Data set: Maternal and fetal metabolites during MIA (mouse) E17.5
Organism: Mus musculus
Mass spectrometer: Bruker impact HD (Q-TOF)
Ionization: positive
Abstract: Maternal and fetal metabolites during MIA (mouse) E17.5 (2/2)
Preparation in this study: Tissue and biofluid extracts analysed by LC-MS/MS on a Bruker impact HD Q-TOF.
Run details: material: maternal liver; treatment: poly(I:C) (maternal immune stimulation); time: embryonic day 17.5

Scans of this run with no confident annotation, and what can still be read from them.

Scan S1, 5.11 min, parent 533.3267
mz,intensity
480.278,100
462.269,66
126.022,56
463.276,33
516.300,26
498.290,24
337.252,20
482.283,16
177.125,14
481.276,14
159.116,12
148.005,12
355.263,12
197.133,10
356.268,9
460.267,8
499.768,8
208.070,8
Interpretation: Tentatively taurohyocholic acid, CC(CCC(=O)NCCS(=O)(=O)O)C1CCC2C3C(O)C(O)C4CC(O)CCC4(C)C3CCC12C or a related isomer (C26H45NO7S, [M+NH4]+). Confidence 0.69.
Fragment ions: 126.022 C2H8NO3S+; 148.005 C4H6NO3S+; 159.116 C12H15+; 177.125 C7H17N2O3+; 197.133 C15H17+; 355.263 C24H35O2+; 462.269 C26H40NO4S+ loss of H9NO3; 480.278 C26H42NO5S+ loss of 2 H2O + NH3; 481.276 C25H41N2O5S+ loss of CH8O2; 498.290 C26H44NO6S+ loss of H2O + NH3; 516.300 C26H46NO7S+ loss of NH3
Possible structures for C26H45NO7S [M+NH4]+ (probability): taurohyocholic acid, CC(CCC(=O)NCCS(=O)(=O)O)C1CCC2C3C(O)C(O)C4CC(O)CCC4(C)C3CCC12C (34%); CC(CCC(=O)NCCS(=O)(=O)O)C1CCC2C3(O)CCC4CC(O)CCC4(C)C3CC(O)C12C (8%); CC(CCC(=O)NCCS(=O)(=O)O)C1CCC2(O)C3C(O)CC4CC(O)CCC4(C)C3CCC12C (7%); CC(CCC(=O)NCCS(=O)(=O)O)C1CCC2C3C(O)CC4CC(O)CCC4(C)C3(O)CCC12C (4%); not listed (47%)

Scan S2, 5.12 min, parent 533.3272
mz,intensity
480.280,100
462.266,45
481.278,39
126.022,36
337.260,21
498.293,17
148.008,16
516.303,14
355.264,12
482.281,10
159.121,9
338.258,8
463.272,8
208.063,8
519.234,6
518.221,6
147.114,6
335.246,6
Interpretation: Tentatively taurohyocholic acid, CC(CCC(=O)NCCS(=O)(=O)O)C1CCC2C3C(O)C(O)C4CC(O)CCC4(C)C3CCC12C or a related isomer (C26H45NO7S, [M+NH4]+). Likely class: Steroids and steroid derivatives. Confidence 0.56.
Fragment ions: 126.022 C2H8NO3S+; 147.114 C6H15N2O2+; 148.008 C4H6NO3S+; 159.121 C9H19S+; 208.063 C7H14NO4S+; 337.260 C17H37O6+; 355.264 C24H35O2+; 462.266 C26H40NO4S+ loss of H9NO3; 480.280 C26H42NO5S+ loss of 2 H2O + NH3; 481.278 C25H41N2O5S+ loss of CH8O2; 498.293 C26H44NO6S+ loss of H2O + NH3; 516.303 C26H46NO7S+ loss of NH3

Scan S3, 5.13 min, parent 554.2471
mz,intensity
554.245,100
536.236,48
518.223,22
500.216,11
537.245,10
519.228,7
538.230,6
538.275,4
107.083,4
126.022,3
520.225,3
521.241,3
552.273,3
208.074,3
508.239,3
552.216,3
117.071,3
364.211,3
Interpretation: Losses from the precursor: H2O to 536.236, 2 H2O to 518.223, 3 H2O to 500.216. Small ions: 117.071 C9H9+. No formula scored well. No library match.

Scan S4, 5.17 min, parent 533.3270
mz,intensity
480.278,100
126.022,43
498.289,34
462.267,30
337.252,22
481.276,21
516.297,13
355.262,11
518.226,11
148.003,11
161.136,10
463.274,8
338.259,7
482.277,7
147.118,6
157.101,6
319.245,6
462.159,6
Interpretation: Tentatively taurohyocholic acid, CC(CCC(=O)NCCS(=O)(=O)O)C1CCC2C3C(O)C(O)C4CC(O)CCC4(C)C3CCC12C or a related isomer (C26H45NO7S, [M+NH4]+). Likely class: Steroids and steroid derivatives. Confidence 0.56.
Fragment ions: 126.022 C2H8NO3S+; 147.118 C11H15+; 157.101 C12H13+; 161.136 C9H21S+; 462.267 C26H40NO4S+ loss of H9NO3; 463.274 C23H43O7S+ loss of C3H6N2; 480.278 C26H42NO5S+ loss of 2 H2O + NH3; 481.276 C25H41N2O5S+ loss of CH8O2; 498.289 C26H44NO6S+ loss of H2O + NH3; 516.297 C26H46NO7S+ loss of NH3

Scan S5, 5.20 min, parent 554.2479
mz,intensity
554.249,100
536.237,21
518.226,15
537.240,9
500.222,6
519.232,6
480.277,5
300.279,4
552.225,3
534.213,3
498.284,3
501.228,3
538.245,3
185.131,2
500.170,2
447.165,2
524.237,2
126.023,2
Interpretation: Losses from the precursor: H2O to 536.237, 2 H2O to 518.226. No formula scored well. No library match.

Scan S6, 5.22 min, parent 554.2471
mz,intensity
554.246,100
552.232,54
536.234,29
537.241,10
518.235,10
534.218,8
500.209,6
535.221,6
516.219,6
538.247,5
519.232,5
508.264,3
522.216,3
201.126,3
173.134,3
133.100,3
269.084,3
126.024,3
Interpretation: Losses from the precursor: H2O to 536.234. Small ions: 173.134 C13H17+. No formula scored well. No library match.

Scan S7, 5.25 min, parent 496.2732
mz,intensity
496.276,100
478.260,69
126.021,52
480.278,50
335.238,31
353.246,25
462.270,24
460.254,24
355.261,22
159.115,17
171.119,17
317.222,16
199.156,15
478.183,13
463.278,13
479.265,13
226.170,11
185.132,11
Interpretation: Ion formula probably C26H42NO6S+. Likely class: Steroids and steroid derivatives. Confidence 0.87.
Fragment ions: 126.021 C2H8NO3S+; 185.132 C14H17+; 353.246 C24H33O2+; 355.261 C24H35O2+; 460.254 C26H38NO4S+ loss of 2 H2O; 478.260 C26H40NO5S+ loss of H2O; 496.276 C26H42NO6S+ (precursor)

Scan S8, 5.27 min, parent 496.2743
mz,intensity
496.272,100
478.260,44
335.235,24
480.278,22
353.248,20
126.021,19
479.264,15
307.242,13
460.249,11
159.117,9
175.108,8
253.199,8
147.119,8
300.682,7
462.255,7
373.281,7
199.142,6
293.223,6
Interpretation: Tentatively CC(C=CC(=O)NCCS(=O)(=O)O)C1CCC2C3C(O)C(O)C4CC(O)CCC4(C)C3CCC12C or a related isomer (C26H43NO7S, [M+H-H2O]+). Confidence 0.55.
Fragment ions: 126.021 C2H8NO3S+; 159.117 C12H15+; 253.199 C16H29S+; 307.242 C23H31+; 335.235 C24H31O+; 353.248 C24H33O2+; 460.249 C26H38NO4S+ loss of 2 H2O; 478.260 C26H40NO5S+ loss of H2O; 496.272 C26H42NO6S+ (precursor)

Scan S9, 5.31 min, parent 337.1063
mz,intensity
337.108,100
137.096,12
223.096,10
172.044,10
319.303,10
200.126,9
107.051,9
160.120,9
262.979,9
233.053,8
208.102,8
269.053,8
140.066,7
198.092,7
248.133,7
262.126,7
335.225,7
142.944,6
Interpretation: Ion formula probably C18H18NaO5+. This scan alone may not settle the call.

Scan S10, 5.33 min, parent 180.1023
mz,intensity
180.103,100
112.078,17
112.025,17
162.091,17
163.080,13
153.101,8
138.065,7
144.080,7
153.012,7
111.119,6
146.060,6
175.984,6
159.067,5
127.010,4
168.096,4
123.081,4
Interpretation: Ion C10H14NO2+, likely [M+H]+ of C10H13NO2; structure open.

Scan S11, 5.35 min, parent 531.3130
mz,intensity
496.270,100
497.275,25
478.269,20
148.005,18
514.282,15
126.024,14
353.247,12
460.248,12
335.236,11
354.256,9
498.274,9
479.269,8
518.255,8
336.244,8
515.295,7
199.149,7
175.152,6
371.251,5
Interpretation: Ion formula probably C26H47N2O7S+. Likely class: Steroids and steroid derivatives. Confidence 0.59.
Fragment ions: 148.005 C4H6NO3S+; 175.152 C10H23S+; 199.149 C15H19+; 371.251 C23H35N2S+; 496.270 C26H42NO6S+ loss of H2O + NH3; 514.282 C26H44NO7S+ loss of NH3

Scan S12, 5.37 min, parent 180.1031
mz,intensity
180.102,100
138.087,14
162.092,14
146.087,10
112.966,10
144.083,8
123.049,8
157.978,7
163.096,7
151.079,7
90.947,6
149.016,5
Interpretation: Composition C10H14NO2+; not identified further. This scan alone may not settle the call.

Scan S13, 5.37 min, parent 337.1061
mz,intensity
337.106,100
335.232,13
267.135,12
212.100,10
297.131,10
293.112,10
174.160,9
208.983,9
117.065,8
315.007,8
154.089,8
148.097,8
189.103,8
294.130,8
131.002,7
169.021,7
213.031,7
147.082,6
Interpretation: Ion formula probably C18H18NaO5+. This scan alone may not settle the call.

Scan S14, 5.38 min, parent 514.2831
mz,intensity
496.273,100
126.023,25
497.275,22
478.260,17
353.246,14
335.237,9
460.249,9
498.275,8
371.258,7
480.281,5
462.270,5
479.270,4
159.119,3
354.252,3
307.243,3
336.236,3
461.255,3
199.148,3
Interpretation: Ion C26H44NO7S+, likely [M+H]+ of C26H43NO7S; structure open. Likely class: Steroids and steroid derivatives. Confidence 0.86.
Fragment ions: 126.023 C2H8NO3S+; 335.237 C24H31O+; 353.246 C24H33O2+; 371.258 C24H35O3+; 478.260 C26H40NO5S+ loss of 2 H2O; 496.273 C26H42NO6S+ loss of H2O
Possible structures for C26H43NO7S [M+H]+ (probability): CC(CCC(=O)NCCS(=O)(=O)O)C1CCC2C3C(=O)C(O)C4CC(O)CCC4(C)C3CCC12C (in silico) (11%); 7-oxo-taurodeoxycholate, CC(CCC(=O)NCCS(=O)(=O)O)C1CCC2C3C(=O)CC4CC(O)CCC4(C)C3CC(O)C12C (9%); not listed (80%)

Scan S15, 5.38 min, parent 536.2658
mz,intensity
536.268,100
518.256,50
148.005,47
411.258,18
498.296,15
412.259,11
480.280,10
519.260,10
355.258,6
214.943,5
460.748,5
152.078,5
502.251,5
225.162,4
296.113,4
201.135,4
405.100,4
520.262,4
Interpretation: Ion C26H43NNaO7S+, likely [M+Na]+ of C26H43NO7S; structure open. Likely class: Steroids and steroid derivatives. Confidence 0.79.
Fragment ions: 148.005 C2H7NNaO3S+; 355.258 C22H36NaO2+; 518.256 C26H41NNaO6S+ loss of H2O; 536.268 C26H43NNaO7S+ (precursor)

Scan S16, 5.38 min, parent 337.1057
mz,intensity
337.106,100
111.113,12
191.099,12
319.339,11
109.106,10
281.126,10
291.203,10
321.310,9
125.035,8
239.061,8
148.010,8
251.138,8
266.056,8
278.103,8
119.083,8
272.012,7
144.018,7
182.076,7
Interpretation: Ion formula probably C18H18NaO5+. This scan alone may not settle the call.

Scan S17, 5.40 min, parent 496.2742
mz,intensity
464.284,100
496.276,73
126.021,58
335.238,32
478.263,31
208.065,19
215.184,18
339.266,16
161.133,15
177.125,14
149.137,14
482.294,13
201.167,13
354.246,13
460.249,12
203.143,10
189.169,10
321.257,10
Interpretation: Ion formula probably C26H42NO6S+. This scan alone may not settle the call. Confidence 0.78.
Fragment ions: 126.021 C2H8NO3S+; 161.133 C12H17+; 201.167 C12H25S+; 203.143 C14H19O+; 208.065 C7H14NO4S+; 215.184 C13H27S+; 321.257 C24H33+; 339.266 C24H35O+; 460.249 C26H38NO4S+ loss of 2 H2O; 478.263 C26H40NO5S+ loss of H2O; 496.276 C26H42NO6S+ (precursor)

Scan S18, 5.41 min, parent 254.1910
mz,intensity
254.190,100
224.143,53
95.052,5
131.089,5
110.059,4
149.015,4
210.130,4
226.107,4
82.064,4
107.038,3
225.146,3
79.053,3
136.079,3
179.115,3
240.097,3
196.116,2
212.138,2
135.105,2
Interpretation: Ion formula probably C18H24N+. Confidence 0.73.
Fragment ions: 210.130 C15H16N+ loss of C3H8; 224.143 C16H18N+ loss of C2H6; 254.190 C18H24N+ (precursor)

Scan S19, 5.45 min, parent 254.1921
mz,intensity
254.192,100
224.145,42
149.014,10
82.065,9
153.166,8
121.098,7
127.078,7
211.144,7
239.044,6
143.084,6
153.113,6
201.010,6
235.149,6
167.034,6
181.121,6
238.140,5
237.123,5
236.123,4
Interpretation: Ion formula probably C18H24N+. This scan alone may not settle the call.

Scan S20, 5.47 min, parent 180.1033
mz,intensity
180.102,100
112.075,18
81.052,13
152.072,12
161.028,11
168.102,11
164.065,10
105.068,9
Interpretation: Composition C10H14NO2+; not identified further. This scan alone may not settle the call.

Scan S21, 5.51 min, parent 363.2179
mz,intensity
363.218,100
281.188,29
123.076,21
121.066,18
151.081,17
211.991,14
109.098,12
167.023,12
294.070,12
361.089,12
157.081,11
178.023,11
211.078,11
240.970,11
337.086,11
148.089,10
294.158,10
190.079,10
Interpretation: Ion formula probably C21H31O5+.

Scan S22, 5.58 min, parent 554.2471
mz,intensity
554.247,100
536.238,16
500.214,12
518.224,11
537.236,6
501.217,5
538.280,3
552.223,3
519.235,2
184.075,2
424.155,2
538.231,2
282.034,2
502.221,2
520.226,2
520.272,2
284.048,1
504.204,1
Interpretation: Losses from the precursor: H2O to 536.238, 2 H2O to 518.224, 3 H2O to 500.214. Ranked ion formulas (unconfirmed): C30H34F2N3O5+, score 0.17; C27H35F3N3O6+, score 0.11. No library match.

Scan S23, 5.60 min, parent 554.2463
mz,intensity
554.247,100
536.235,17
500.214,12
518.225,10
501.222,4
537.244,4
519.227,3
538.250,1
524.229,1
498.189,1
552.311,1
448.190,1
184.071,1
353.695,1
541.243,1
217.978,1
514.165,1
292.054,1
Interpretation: Losses from the precursor: H2O to 536.235, 2 H2O to 518.225, 3 H2O to 500.214. Ranked ion formulas (unconfirmed): C27H37N3NaO8+, score 0.39. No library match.

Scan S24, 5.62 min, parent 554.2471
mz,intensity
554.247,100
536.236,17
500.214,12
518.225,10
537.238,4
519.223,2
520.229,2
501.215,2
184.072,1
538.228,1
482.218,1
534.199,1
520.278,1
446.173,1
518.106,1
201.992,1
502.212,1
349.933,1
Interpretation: Losses from the precursor: H2O to 536.236, 2 H2O to 518.225, 3 H2O to 500.214. No formula scored well. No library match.

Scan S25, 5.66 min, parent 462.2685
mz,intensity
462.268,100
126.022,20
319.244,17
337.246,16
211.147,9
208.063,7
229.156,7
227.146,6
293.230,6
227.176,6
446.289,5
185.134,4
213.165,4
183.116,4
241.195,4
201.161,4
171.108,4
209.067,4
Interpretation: Ion formula probably C26H40NO4S+. Possibly formed in the source. Confidence 0.57.
Fragment ions: 126.022 C2H8NO3S+; 183.116 C14H15+; 185.134 C14H17+; 208.063 C7H14NO4S+; 211.147 C16H19+; 213.165 C16H21+; 227.146 C13H23OS+; 241.195 C18H25+; 293.230 C19H33S+; 462.268 C26H40NO4S+ (precursor)
